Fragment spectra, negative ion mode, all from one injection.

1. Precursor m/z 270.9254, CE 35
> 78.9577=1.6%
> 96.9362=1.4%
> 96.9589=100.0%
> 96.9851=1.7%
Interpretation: Reads as inorganic or metal-containing ion. tR 10.9 min.

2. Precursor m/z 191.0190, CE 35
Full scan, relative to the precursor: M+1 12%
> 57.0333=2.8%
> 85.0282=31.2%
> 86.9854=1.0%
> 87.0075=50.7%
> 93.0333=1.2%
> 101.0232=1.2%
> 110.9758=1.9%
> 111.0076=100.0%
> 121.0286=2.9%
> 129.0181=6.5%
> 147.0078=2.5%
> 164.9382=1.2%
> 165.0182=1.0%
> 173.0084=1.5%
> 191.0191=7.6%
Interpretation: Ion formula C6H7O7-; adduct and structure open. This scan alone may not settle the call. tR 10.9 min.

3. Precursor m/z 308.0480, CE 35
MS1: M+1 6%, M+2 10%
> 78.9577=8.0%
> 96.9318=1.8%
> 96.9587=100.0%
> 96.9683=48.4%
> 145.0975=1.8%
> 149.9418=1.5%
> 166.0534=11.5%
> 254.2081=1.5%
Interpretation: Reads as inorganic or metal-containing ion. tR 10.8 min.

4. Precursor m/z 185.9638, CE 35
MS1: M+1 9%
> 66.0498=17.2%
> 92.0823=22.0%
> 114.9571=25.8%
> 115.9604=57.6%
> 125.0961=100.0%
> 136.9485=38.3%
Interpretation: Reads as inorganic or metal-containing ion. tR 11.2 min.

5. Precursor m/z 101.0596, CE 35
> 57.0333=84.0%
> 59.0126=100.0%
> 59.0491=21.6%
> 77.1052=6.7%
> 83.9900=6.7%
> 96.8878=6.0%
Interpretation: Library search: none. No formula scored well. Neutral losses: C3H6 to 59.0126. The spectrum may be mixed. tR 10.9 min.

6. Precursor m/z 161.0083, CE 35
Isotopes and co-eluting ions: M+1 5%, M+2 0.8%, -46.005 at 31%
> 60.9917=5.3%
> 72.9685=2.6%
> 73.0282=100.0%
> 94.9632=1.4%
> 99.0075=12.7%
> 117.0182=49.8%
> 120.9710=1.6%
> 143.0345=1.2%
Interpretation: Ion formula C5H5O6-; adduct and structure open. tR 11.3 min.

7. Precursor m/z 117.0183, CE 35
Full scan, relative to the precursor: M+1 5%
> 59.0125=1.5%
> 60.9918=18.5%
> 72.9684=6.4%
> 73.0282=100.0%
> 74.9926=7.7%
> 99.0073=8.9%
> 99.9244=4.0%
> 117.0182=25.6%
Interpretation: Reads as inorganic or metal-containing ion. This scan alone may not settle the call. tR 11.4 min.

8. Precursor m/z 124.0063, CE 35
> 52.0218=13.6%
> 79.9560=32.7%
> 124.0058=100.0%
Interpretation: Reads as inorganic or metal-containing ion. This scan alone may not settle the call. The spectrum may be mixed. tR 10.8 min.

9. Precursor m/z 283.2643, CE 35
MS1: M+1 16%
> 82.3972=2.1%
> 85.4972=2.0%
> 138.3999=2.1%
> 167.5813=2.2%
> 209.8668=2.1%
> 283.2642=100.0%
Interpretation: Ion formula C18H35O2-; adduct and structure open. This scan alone may not settle the call. tR 11.2 min.

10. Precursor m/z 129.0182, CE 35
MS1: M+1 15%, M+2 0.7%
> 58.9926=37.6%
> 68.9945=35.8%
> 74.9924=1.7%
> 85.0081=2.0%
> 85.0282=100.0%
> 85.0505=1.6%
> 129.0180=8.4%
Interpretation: Tentative composition C5H5O4-. tR 10.8 min.

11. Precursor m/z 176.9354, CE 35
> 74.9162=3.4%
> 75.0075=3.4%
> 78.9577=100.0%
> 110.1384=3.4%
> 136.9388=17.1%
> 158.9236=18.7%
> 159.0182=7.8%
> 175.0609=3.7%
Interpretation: Reads as inorganic or metal-containing ion. The spectrum may be mixed. tR 11.0 min.

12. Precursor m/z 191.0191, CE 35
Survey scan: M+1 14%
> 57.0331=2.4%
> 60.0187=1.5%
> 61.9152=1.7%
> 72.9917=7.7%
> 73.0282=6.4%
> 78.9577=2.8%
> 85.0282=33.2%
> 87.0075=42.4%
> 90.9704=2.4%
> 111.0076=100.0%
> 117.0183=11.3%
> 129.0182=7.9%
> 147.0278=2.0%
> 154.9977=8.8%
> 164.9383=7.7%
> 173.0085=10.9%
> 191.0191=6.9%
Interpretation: Tentative composition C6H7O7-. Another ion of the same compound would help confirm this. tR 11.3 min.

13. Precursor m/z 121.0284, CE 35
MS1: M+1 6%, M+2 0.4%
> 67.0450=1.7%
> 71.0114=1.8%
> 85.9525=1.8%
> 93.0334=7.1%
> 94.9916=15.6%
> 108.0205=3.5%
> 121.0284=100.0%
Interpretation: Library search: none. No formula scored well. Neutral losses: CO to 93.0334. Low-mass fragments fit 108.0205 C4H2N3O-. tR 11.0 min.

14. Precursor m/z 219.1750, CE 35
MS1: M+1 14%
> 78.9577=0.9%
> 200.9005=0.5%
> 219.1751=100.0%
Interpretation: Tentative composition C15H23O-. This scan alone may not settle the call. tR 11.4 min.

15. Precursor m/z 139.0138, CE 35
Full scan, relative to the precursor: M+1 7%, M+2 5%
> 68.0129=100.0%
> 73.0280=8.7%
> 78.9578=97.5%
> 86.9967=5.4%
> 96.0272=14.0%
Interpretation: Reads as inorganic or metal-containing ion. This scan alone may not settle the call. tR 11.0 min.

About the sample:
Organism: Mus musculus
Acquired on: Thermo Q Exactive Orbitrap
This injection: time: embryonic day 10; genotype: Akita diabetic dam; health: diabetic pregnancy (hyperglycemic); material: fetal heart; treatment: 13C-glucose infusion of dam for 3 hours; chromatography: HILIC; SeQuant ZIC-HILIC (150 x 2.1mm,5um)
Dataset: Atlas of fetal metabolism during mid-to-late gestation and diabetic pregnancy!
